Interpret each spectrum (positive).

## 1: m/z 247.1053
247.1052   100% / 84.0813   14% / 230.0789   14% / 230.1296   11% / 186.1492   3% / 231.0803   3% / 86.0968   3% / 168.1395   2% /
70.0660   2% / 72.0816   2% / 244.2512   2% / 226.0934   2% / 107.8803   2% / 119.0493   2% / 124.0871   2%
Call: Likely formula C11H16N2O3 ([M+Na]+, ion C11H16N2NaO3+). Another ion of the same compound would help confirm this. RT 163 s.
Fragment ions: 70.0660 C4H8N+ | 72.0816 C4H10N+ | 84.0813 C5H10N+ | 86.0968 C5H12N+ | 119.0493 C8H7O+ | 230.0789 C11H13NNaO3+ loss of NH3 | 247.1052 C11H16N2NaO3+ (precursor)

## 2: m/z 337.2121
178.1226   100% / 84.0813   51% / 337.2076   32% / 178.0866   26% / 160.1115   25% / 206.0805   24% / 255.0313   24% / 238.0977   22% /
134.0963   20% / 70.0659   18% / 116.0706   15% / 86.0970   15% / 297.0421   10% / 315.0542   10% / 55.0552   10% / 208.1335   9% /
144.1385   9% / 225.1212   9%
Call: Likely formula C18H28N2O4 ([M+H]+, ion C18H29N2O4+). This scan alone may not settle the call. RT 164 s.
Fragment ions: 55.0552 C4H7+ | 70.0659 C4H8N+ | 84.0813 C5H10N+ | 86.0970 C5H12N+ | 116.0706 C5H10NO2+ | 134.0963 C9H12N+ | 144.1385 C8H18NO+ | 160.1115 C11H14N+ | 178.0866 C10H12NO2+ | 178.1226 C11H16NO+ | 208.1335 C12H18NO2+

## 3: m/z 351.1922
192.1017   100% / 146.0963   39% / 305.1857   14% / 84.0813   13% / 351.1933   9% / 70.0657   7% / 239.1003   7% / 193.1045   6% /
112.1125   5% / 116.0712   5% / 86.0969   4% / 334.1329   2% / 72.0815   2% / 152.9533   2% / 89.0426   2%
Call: Likely formula C18H26N2O5 ([M+H]+, ion C18H27N2O5+). Likely class: Carboxylic acids and derivatives. RT 164 s.
Structure candidates for C18H26N2O5 [M+H]+, most likely first: CC(C)CC(NC(=O)C(C)NC(Cc1ccccc1)C(=O)O)C(=O)O (in silico) 9% | CCC(C)C(NC(=O)C(C)NC(Cc1ccccc1)C(=O)O)C(=O)O (in silico) 3% | something else 88%
Fragment ions: 70.0657 C4H8N+ | 84.0813 C5H10N+ | 86.0969 C5H12N+ | 112.1125 C7H14N+ | 116.0712 C5H10NO2+ | 146.0963 C10H12N+ | 192.1017 C11H14NO2+ | 305.1857 C17H25N2O3+ loss of CH2O2 | 351.1933 C18H27N2O5+ (precursor)

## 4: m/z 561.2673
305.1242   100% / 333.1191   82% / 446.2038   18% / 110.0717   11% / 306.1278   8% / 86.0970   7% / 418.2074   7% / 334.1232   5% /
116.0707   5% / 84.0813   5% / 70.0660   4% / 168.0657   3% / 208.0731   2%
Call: Fragments with one fitting formula: 116.0707 C5H10NO2+, 110.0717 C5H8N3+, 86.0970 C5H12N+. RT 165 s.

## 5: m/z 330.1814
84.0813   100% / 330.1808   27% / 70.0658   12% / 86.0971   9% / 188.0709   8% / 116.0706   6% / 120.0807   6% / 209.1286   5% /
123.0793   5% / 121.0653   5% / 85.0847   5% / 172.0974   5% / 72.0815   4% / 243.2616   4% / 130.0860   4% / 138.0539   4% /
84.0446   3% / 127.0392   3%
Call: Formula candidates: C18H24N3O3+, score 0.78. If right, neutral C18H23N3O3, [M+H]+. Assuming C18H24N3O3+: assigned ions: 209.1286 C11H17N2O2+, 188.0709 C11H10NO2+, 172.0974 C8H14NO3+, 121.0653 C8H9O+, 120.0807 C8H10N+, 116.0706 C5H10NO2+, 86.0971 C5H12N+, 84.0813 C5H10N+, 72.0815 C4H10N+, 70.0658 C4H8N+. RT 166 s.

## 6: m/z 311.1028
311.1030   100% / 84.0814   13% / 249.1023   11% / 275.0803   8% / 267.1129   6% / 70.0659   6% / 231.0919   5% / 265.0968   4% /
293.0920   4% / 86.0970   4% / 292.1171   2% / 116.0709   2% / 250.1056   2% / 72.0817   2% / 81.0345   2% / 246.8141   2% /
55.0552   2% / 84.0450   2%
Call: Mass differences fit H2O to 293.0920, CO2 to 267.1129. Fragments with one fitting formula: 116.0709 C5H10NO2+, 86.0970 C5H12N+, 84.0814 C5H10N+, 84.0450 C4H6NO+, 70.0659 C4H8N+. RT 167 s.

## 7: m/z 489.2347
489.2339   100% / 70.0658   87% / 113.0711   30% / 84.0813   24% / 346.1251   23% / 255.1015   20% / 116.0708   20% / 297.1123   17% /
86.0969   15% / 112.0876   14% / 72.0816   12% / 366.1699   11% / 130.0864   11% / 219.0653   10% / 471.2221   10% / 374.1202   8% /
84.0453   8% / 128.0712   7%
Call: Fragments with one fitting formula: 130.0864 C6H12NO2+, 128.0712 C6H10NO2+, 116.0708 C5H10NO2+, 113.0711 C5H9N2O+, 86.0969 C5H12N+, 84.0813 C5H10N+, 72.0816 C4H10N+, 70.0658 C4H8N+. RT 168 s.

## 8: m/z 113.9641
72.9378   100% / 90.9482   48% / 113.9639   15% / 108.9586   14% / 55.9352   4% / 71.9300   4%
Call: Probably not a sample metabolite as such: iron adduct ion, FeC2H4NO+. RT 168 s.

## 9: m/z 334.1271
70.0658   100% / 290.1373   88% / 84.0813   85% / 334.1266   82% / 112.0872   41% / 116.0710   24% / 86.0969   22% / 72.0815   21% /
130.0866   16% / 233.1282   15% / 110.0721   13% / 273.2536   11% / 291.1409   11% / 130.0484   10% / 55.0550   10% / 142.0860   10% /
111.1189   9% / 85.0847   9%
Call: Mass differences fit CO2 to 290.1373. Fragments with one fitting formula: 130.0866 C6H12NO2+, 116.0710 C5H10NO2+, 112.0872 C5H10N3+, 86.0969 C5H12N+, 84.0813 C5H10N+, 72.0815 C4H10N+, 70.0658 C4H8N+. RT 169 s.

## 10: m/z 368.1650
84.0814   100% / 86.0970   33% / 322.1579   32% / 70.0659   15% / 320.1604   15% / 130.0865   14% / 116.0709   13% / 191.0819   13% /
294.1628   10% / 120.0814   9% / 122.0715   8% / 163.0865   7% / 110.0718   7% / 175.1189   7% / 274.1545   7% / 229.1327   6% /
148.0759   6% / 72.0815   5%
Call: Fragments with one fitting formula: 130.0865 C6H12NO2+, 122.0715 C6H8N3+, 120.0814 C8H10N+, 116.0709 C5H10NO2+, 86.0970 C5H12N+, 84.0814 C5H10N+, 72.0815 C4H10N+, 70.0659 C4H8N+. Formula candidates: C17H26N3O4S+, score 0.20. RT 169 s.

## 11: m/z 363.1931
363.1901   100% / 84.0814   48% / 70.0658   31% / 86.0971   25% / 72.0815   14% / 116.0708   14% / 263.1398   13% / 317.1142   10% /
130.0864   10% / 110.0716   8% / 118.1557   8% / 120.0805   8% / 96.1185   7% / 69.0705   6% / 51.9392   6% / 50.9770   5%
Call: Fragments with one fitting formula: 130.0864 C6H12NO2+, 120.0805 C8H10N+, 116.0708 C5H10NO2+, 110.0716 C5H8N3+, 86.0971 C5H12N+, 84.0814 C5H10N+, 72.0815 C4H10N+, 70.0658 C4H8N+, 69.0705 C5H9+. RT 169 s.

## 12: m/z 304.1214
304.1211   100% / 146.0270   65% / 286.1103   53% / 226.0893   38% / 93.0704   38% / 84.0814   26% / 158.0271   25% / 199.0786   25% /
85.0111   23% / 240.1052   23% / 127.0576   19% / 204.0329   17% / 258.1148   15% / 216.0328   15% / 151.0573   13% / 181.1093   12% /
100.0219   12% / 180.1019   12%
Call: Likely formula C13H21NO5S ([M+H]+, ion C13H22NO5S+). Likely class: Carboxylic acids and derivatives. RT 169 s.
Fragment ions: 84.0814 C5H10N+ | 85.0111 C4H5S+ | 93.0704 C7H9+ | 100.0219 C4H6NS+ | 127.0576 C7H11S+ | 146.0270 C5H8NO2S+ | 151.0573 C9H11S+ | 158.0271 C6H8NO2S+ | 180.1019 C10H14NO2+ | 181.1093 C10H15NO2+• | 199.0786 C10H15O2S+ | 204.0329 C7H10NO4S+ | 216.0328 C8H10NO4S+ loss of C5H12O | 226.0893 C11H16NO2S+ loss of C2H6O3 | 240.1052 C12H18NO2S+ loss of CH2O2 + H2O | 286.1103 C13H20NO4S+ loss of H2O | 304.1211 C13H22NO5S+ (precursor)

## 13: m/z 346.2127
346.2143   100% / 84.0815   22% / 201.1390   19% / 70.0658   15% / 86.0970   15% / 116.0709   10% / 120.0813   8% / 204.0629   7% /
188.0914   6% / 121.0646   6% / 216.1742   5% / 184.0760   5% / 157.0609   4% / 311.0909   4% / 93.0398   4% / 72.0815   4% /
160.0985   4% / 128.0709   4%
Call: Tentative composition C19H28N3O3+. Another ion of the same compound would help confirm this. RT 170 s.
Fragment ions: 70.0658 C4H8N+ | 72.0815 C4H10N+ | 84.0815 C5H10N+ | 86.0970 C5H12N+ | 116.0709 C5H10NO2+ | 120.0813 C8H10N+ | 121.0646 C8H9O+ | 128.0709 C6H10NO2+ | 157.0609 C6H9N2O3+ | 184.0760 C12H10NO+ | 201.1390 C13H17N2+ | 216.1742 C15H22N+ | 346.2143 C19H28N3O3+ (precursor)

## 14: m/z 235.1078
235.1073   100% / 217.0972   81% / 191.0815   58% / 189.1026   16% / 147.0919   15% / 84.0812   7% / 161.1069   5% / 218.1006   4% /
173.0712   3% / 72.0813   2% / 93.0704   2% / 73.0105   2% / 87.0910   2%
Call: [M+H]+ of C12H14N2O3; best candidate, uncertain: 4-(2-hydroxyethyl)-6,7-dimethyl-1H-quinoxaline-2,3-dione, Cc1cc2[nH]c(=O)c(=O)n(CCO)c2cc1C. RT 172 s.
Structure candidates for C12H14N2O3 [M+H]+, most likely first: 4-(2-hydroxyethyl)-6,7-dimethyl-1H-quinoxaline-2,3-dione, Cc1cc2[nH]c(=O)c(=O)n(CCO)c2cc1C 56% | something else 44%
Fragment ions: 84.0812 C5H10N+ | 147.0919 C9H11N2+ loss of C3H4O3 | 161.1069 C10H13N2+ loss of C2H2O3 | 173.0712 C10H9N2O+ loss of C2H6O2 | 189.1026 C11H13N2O+ loss of CH2O2 | 191.0815 C10H11N2O2+ loss of C2H4O | 217.0972 C12H13N2O2+ loss of H2O | 235.1073 C12H15N2O3+ (precursor)

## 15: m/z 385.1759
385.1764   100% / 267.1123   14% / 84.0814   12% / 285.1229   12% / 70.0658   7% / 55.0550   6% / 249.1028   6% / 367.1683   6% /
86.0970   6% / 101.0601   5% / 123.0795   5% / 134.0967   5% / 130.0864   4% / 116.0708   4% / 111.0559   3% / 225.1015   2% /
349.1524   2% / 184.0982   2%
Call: Fragments with one fitting formula: 134.0967 C9H12N+, 130.0864 C6H12NO2+, 116.0708 C5H10NO2+, 111.0559 C5H7N2O+, 101.0601 C5H9O2+, 86.0970 C5H12N+, 84.0814 C5H10N+, 70.0658 C4H8N+, 55.0550 C4H7+. RT 172 s.

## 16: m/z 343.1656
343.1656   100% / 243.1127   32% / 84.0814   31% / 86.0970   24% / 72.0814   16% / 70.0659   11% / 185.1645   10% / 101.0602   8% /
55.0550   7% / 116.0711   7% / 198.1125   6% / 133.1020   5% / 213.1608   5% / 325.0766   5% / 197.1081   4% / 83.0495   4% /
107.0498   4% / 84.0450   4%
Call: Mass differences fit C6H10O4 to 197.1081. Formula candidates: C19H23N2O4+, score 0.57. If right, neutral C19H22N2O4, [M+H]+. Assuming C19H23N2O4+: peaks explained: 243.1127 C14H15N2O2+, 198.1125 C10H16NO3+, 197.1081 C13H13N2+, 133.1020 C10H13+, 116.0711 C5H10NO2+, 107.0498 C7H7O+, 101.0602 C5H9O2+, 86.0970 C5H12N+, 84.0814 C5H10N+, 84.0450 C4H6NO+, 83.0495 C5H7O+, 72.0814 C4H10N+, 70.0659 C4H8N+, 55.0550 C4H7+. RT 173 s.

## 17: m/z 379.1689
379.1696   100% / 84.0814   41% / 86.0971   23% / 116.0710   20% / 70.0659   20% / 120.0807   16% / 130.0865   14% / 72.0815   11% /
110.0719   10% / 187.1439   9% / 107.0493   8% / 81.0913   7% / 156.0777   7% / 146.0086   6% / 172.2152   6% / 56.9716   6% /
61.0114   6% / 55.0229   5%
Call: Fragments with one fitting formula: 130.0865 C6H12NO2+, 120.0807 C8H10N+, 116.0710 C5H10NO2+, 107.0493 C7H7O+, 86.0971 C5H12N+, 84.0814 C5H10N+, 72.0815 C4H10N+, 70.0659 C4H8N+. RT 173 s.

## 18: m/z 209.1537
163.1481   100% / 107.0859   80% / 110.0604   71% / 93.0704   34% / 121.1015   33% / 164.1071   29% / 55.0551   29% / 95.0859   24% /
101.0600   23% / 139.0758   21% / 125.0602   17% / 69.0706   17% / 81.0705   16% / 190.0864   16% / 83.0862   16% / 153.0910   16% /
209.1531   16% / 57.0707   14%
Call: Mass differences fit CH2O2 to 163.1481, C4H8 to 153.0910. Fragments with one fitting formula: 164.1071 C10H14NO+, 163.1481 C12H19+, 139.0758 C8H11O2+, 125.0602 C7H9O2+, 121.1015 C9H13+, 107.0859 C8H11+, 101.0600 C5H9O2+, 95.0859 C7H11+, 93.0704 C7H9+, 83.0862 C6H11+, 81.0705 C6H9+, 69.0706 C5H9+. RT 173 s.

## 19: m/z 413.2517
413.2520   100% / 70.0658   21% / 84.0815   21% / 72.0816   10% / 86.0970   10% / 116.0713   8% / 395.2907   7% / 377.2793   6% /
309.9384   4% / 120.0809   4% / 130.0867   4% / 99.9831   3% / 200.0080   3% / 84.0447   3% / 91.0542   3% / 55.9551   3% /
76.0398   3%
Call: Fragments with one fitting formula: 130.0867 C6H12NO2+, 120.0809 C8H10N+, 116.0713 C5H10NO2+, 91.0542 C7H7+, 86.0970 C5H12N+, 84.0815 C5H10N+, 84.0447 C4H6NO+, 76.0398 C2H6NO2+, 72.0816 C4H10N+, 70.0658 C4H8N+. RT 174 s.

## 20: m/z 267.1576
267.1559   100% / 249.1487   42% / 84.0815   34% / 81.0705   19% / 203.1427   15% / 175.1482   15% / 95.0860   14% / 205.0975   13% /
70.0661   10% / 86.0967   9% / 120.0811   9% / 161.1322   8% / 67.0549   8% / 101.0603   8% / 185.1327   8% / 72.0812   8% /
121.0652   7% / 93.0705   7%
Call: Mass differences fit H2O to 249.1487, CH2O2 + H2O to 203.1427. Fragments with one fitting formula: 161.1322 C12H17+, 121.0652 C8H9O+, 120.0811 C8H10N+, 101.0603 C5H9O2+, 95.0860 C7H11+, 86.0967 C5H12N+, 84.0815 C5H10N+, 81.0705 C6H9+, 72.0812 C4H10N+, 67.0549 C5H7+. RT 174 s.

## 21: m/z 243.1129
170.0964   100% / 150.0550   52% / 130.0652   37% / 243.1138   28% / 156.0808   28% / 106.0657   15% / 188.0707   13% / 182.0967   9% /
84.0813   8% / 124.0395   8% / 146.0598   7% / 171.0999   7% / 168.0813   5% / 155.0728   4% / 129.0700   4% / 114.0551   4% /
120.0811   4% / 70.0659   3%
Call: Tentative composition C14H15N2O2+. RT 175 s.
Structure candidates for C14H14N2O2 [M+H]+, most likely first: C=CC1NC(C(=O)O)Cc2c1[nH]c1ccccc21 (in silico) 13% | something else 87%
Fragment ions: 84.0813 C5H10N+ | 106.0657 C7H8N+ | 124.0395 C6H6NO2+ | 130.0652 C9H8N+ | 146.0598 C9H8NO+ loss of C5H7NO | 150.0550 C8H8NO2+ loss of C6H7N | 156.0808 C11H10N+ loss of C3H5NO2 | 168.0813 C12H10N+ loss of C2H5NO2 | 170.0964 C12H12N+ loss of C2H3NO2 | 182.0967 C13H12N+ loss of CH3NO2 | 188.0707 C11H10NO2+ loss of C3H5N | 243.1138 C14H15N2O2+ (precursor)

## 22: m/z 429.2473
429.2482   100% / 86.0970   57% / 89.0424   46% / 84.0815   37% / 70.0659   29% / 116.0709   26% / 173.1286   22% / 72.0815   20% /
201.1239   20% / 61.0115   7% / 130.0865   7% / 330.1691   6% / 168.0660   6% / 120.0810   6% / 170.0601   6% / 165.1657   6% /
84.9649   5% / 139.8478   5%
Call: Fragments with one fitting formula: 173.1286 C8H17N2O2+, 168.0660 C8H10NO3+, 130.0865 C6H12NO2+, 120.0810 C8H10N+, 116.0709 C5H10NO2+, 86.0970 C5H12N+, 84.0815 C5H10N+, 72.0815 C4H10N+, 70.0659 C4H8N+. RT 176 s.

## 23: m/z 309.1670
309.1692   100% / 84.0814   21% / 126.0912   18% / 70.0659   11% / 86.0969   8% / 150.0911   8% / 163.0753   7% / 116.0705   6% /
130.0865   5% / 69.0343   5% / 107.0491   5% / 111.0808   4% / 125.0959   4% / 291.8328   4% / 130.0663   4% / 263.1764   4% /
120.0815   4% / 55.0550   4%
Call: Fragments with one fitting formula: 130.0865 C6H12NO2+, 116.0705 C5H10NO2+, 111.0808 C7H11O+, 107.0491 C7H7O+, 86.0969 C5H12N+, 84.0814 C5H10N+, 70.0659 C4H8N+, 69.0343 C4H5O+, 55.0550 C4H7+. RT 176 s.

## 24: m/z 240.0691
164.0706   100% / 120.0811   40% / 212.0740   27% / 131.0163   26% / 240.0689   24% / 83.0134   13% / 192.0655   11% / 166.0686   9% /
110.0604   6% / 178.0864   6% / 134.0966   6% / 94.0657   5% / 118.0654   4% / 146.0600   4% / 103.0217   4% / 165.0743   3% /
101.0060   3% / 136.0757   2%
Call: Tentative composition C11H14NO3S+. RT 177 s.
Structure candidates for C11H13NO3S [M+H]+, most likely first: CSCCC1C(=O)OCc2ccc(C=O)n21 10% | something else 90%
Fragment ions: 83.0134 C4H3O2+ | 94.0657 C6H8N+ | 110.0604 C6H8NO+ | 118.0654 C8H8N+ | 120.0811 C8H10N+ | 131.0163 C5H7O2S+ | 134.0966 C9H12N+ | 164.0706 C9H10NO2+ loss of C2H4OS | 166.0686 C9H12NS+ loss of C2H2O3 | 178.0864 C10H12NO2+ loss of CH2OS | 192.0655 C10H10NO3+ loss of CH4S | 212.0740 C10H14NO2S+ loss of CO | 240.0689 C11H14NO3S+ (precursor)

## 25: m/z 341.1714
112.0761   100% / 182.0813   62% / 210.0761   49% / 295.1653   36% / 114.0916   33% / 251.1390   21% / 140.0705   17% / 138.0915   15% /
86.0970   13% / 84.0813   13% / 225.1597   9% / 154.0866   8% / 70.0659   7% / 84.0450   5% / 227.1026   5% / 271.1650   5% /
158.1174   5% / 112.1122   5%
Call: Tentative composition C16H25N2O6+. RT 177 s.
Fragment ions: 70.0659 C4H8N+ | 84.0450 C4H6NO+ | 84.0813 C5H10N+ | 86.0970 C5H12N+ | 112.0761 C6H10NO+ | 112.1122 C7H14N+ | 114.0916 C6H12NO+ | 138.0915 C8H12NO+ | 140.0705 C7H10NO2+ | 154.0866 C8H12NO2+ | 158.1174 C8H16NO2+ | 182.0813 C9H12NO3+ | 210.0761 C10H12NO4+ | 225.1597 C12H21N2O2+ | 227.1026 C10H15N2O4+ | 251.1390 C13H19N2O3+ loss of C3H6O3 | 271.1650 C13H23N2O4+ loss of C3H2O2 | 295.1653 C15H23N2O4+ loss of CH2O2

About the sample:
Organism: Rattus norvegicus
MS platform: Q Exactive
Material: feces
Method: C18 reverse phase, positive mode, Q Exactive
Time: time point 1
Latitude and longitude as deposited: 42.06 N, 87.67 W
Strain: Sprague Dawley
Extract: methanol-water methanol-water (1:1)
Treatment: control diet
Study: ONR Primary - Stool and Plasma
Repository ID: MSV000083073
